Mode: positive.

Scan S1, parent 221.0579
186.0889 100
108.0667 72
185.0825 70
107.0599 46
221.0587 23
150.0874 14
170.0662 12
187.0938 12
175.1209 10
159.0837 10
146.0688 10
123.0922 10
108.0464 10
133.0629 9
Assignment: C10H10ClN4+; most likely C10H9ClN4 as [M+H]+. No structure assigned. Eluted at 0.7 min.
Fragment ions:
  107.0599 C6H7N2+
  108.0667 C6H8N2+•
  186.0889 C10H10N4+•
  221.0587 C10H10ClN4+ precursor

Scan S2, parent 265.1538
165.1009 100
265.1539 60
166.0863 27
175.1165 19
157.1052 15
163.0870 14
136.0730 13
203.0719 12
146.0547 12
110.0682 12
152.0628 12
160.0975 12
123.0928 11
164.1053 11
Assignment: Best ion formula, uncertain: C14H21N2O3+. Eluted at 0.9 min.

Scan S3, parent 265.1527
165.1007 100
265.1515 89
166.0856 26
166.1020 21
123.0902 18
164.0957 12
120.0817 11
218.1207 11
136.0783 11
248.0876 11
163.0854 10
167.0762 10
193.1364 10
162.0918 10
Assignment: C14H21N2O3+; most likely C14H20N2O3 as [M+H]+. No structure assigned. Eluted at 0.9 min.
Fragment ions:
  123.0902 C7H11N2+
  163.0854 C9H11N2O+
  165.1007 C9H13N2O+
  166.0856 C9H12NO2+ (C5H9NO lost)
  265.1515 C14H21N2O3+ precursor

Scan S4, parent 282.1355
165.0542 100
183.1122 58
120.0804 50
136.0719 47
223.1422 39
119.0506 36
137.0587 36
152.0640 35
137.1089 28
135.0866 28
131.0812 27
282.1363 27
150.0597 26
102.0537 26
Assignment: Fragments with one fitting formula: 120.0804 C8H10N+, 102.0537 C4H8NO2+. Eluted at 0.9 min.

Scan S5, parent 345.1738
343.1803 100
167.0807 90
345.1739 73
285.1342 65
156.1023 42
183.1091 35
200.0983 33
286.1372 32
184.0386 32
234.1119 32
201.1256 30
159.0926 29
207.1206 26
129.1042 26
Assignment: No annotation. Eluted at 1.0 min.

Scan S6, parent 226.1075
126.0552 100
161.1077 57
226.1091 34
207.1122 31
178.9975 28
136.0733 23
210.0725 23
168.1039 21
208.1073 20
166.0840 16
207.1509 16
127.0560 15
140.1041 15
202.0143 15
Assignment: Best ion formula, uncertain: C11H16NO4+. A better scan would help confirm this. Much of the strong signal is not assigned to this ion. Eluted at 1.1 min.

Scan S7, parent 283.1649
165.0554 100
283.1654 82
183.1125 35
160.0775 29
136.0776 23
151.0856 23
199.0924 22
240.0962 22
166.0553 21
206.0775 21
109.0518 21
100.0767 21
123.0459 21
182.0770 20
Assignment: Candidate ion formulas, none certain: C14H23N2O4+, score 0.15. Eluted at 1.1 min.

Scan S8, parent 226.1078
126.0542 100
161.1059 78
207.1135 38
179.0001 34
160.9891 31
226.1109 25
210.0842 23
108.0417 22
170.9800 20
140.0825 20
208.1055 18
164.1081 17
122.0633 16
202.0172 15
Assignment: Fragments with one fitting formula: 161.1059 C10H13N2+. Eluted at 1.2 min.

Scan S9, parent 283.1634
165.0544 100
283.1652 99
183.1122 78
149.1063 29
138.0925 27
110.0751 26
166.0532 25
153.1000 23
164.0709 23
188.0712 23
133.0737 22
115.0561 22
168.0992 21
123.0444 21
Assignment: Fragments with one fitting formula: 149.1063 C9H13N2+. Candidate ion formulas, none certain: C14H23N2O4+, score 0.11. Eluted at 1.2 min.

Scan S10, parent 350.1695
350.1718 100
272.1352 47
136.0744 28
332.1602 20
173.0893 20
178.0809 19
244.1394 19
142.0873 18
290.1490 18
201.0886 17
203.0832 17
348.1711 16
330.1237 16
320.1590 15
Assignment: Precursor loses H2O to 332.1602, CH2O to 320.1590, C2H4O2 to 290.1490. Candidate ion formulas, none certain: C17H24N3O5+, score 0.39. Eluted at 1.3 min.

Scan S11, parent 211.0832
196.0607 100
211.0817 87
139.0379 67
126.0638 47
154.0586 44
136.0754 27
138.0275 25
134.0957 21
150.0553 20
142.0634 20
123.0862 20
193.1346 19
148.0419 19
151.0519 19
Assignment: Fragments with one fitting formula: 136.0754 C8H10NO+, 134.0957 C9H12N+. Eluted at 1.4 min.

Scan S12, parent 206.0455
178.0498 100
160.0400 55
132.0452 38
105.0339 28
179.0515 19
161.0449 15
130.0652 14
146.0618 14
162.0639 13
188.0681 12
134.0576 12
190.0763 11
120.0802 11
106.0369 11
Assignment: Precursor loses CO to 178.0498, CH2O2 to 160.0400, C2H2O3 to 132.0452. Fragments with one fitting formula: 130.0652 C9H8N+. Eluted at 1.5 min.

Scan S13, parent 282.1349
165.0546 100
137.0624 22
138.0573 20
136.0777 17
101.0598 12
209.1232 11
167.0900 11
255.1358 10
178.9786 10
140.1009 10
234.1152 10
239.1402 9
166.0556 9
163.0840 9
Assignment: Precursor loses C6H10O4 to 136.0777. Fragments with one fitting formula: 101.0598 C5H9O2+. Eluted at 1.5 min.

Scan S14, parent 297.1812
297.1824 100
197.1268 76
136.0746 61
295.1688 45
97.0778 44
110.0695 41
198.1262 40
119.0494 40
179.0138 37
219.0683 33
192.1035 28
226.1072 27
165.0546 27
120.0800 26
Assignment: Fragments with one fitting formula: 120.0800 C8H10N+. Eluted at 1.8 min.

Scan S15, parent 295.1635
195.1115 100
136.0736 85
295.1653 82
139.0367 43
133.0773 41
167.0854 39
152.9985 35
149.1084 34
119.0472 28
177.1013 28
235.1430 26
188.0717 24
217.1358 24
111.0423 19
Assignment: Best ion formula, uncertain: C15H23N2O4+. Eluted at 2.1 min.

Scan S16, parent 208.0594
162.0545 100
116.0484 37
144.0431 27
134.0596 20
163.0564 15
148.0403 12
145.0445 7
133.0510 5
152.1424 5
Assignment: Composition C10H10NO4+; not identified further. A better scan would help confirm this. Eluted at 2.2 min.
Fragment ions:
  116.0484 C8H6N+ (C2H4O4 lost)
  134.0596 C8H8NO+ (C2H2O3 lost)
  144.0431 C9H6NO+ (CH2O2 + H2O lost)
  162.0545 C9H8NO2+ (CH2O2 lost)

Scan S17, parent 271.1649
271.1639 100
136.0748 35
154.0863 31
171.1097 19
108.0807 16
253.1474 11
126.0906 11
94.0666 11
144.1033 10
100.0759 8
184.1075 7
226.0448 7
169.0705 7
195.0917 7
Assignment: Fragments with one fitting formula: 154.0863 C8H12NO2+, 108.0807 C7H10N+, 100.0759 C5H10NO+. Eluted at 2.3 min.

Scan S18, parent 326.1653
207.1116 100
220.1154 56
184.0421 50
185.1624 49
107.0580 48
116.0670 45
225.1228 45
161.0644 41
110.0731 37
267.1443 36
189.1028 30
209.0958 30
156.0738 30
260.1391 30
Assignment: No annotation. Eluted at 2.3 min.

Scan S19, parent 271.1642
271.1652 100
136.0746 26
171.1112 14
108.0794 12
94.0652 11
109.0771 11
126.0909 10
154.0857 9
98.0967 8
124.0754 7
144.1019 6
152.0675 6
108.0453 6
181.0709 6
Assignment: Fragments with one fitting formula: 154.0857 C8H12NO2+, 144.1019 C7H14NO2+, 126.0909 C7H12NO+, 124.0754 C7H10NO+, 108.0794 C7H10N+, 98.0967 C6H12N+, 94.0652 C6H8N+. Candidate ion formulas, none certain: C13H23N2O4+, score 0.14. Eluted at 2.3 min.

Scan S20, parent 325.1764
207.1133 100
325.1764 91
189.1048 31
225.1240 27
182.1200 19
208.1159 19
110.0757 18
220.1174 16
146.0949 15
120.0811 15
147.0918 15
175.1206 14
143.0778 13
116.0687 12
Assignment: Fragments with one fitting formula: 146.0949 C10H12N+, 120.0811 C8H10N+, 116.0687 C5H10NO2+. Eluted at 2.4 min.

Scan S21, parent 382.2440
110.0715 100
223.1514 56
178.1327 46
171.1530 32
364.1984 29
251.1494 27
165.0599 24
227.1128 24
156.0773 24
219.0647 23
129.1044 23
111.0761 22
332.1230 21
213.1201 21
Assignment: C18H32N5O4+; most likely C18H31N5O4 as [M+H]+. No structure assigned. A better scan would help confirm this. Eluted at 2.4 min.
Chance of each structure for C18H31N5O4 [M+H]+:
  CC(C)CC(NC(=O)C(CC(C)C)NC(=O)C(N)Cc1cnc[nH]1)C(=O)O (0.10)
  CCC(C)C(NC(=O)C(NC(=O)C(N)Cc1cnc[nH]1)C(C)CC)C(=O)O (0.10)
  CC(C)CC(N)C(=O)NC(Cc1cnc[nH]1)C(=O)NC(CC(C)C)C(=O)O (0.10)
  CCC(C)C(NC(=O)C(Cc1cnc[nH]1)NC(=O)C(N)CC(C)C)C(=O)O (0.07)
  CCC(C)C(NC(=O)C(N)Cc1cnc[nH]1)C(=O)NC(CC(C)C)C(=O)O (0.05)
  not listed (0.58)
Fragment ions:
  178.1327 C10H16N3+
  213.1201 C8H15N5O2+•
  227.1128 C9H15N4O3+
  251.1494 C12H19N4O2+

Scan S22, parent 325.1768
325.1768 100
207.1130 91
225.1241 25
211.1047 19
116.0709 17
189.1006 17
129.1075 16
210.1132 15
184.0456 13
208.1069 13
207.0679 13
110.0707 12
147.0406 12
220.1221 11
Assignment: Fragments with one fitting formula: 116.0709 C5H10NO2+. Eluted at 2.4 min.

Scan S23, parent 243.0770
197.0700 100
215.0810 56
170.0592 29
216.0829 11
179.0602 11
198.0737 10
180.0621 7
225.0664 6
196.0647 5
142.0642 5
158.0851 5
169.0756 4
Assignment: Reads as calcium adduct ion (CaC10H16N2ONa+). Eluted at 2.4 min.

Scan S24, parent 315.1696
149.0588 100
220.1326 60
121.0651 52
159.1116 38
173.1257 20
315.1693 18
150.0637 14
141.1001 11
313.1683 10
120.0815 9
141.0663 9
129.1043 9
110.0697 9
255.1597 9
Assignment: Fragments with one fitting formula: 121.0651 C8H9O+. Candidate ion formulas, none certain: C18H23N2O3+, score 0.18. Eluted at 2.5 min.

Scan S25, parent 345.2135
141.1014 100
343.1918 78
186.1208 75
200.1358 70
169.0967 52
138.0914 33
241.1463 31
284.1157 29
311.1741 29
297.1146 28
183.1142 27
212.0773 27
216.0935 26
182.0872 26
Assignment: Best ion formula, uncertain: C15H29N4O5+. A better scan would help confirm this. Eluted at 2.5 min.

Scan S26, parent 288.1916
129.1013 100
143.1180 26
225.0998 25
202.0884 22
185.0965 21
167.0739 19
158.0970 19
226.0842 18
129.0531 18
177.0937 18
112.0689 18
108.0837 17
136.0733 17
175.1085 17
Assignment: Best ion formula, uncertain: C13H26N3O4+. A better scan would help confirm this. Much of the strong signal is not assigned to this ion. Eluted at 2.5 min.

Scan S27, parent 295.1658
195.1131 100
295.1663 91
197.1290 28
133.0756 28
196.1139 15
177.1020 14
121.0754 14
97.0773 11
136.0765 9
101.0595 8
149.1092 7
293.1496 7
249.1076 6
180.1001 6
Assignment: Fragments with one fitting formula: 101.0595 C5H9O2+. Candidate ion formulas, none certain: C13H28O5P+, score 0.33. Eluted at 2.5 min.

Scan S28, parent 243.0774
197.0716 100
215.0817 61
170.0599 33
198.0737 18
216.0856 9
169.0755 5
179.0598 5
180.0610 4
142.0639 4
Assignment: Reads as calcium adduct ion (CaC10H16N2ONa+). Eluted at 2.6 min.

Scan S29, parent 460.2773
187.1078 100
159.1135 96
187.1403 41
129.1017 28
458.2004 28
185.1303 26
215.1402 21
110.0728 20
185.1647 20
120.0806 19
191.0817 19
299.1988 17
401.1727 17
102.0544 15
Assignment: Fragments with one fitting formula: 120.0806 C8H10N+, 102.0544 C4H8NO2+. Eluted at 2.6 min.

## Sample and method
Organism or sample type: Homo sapiens
MS platform: maXis
Study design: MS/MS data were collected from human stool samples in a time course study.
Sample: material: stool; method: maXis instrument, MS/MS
Dataset: Human Stool Study from Human Stool
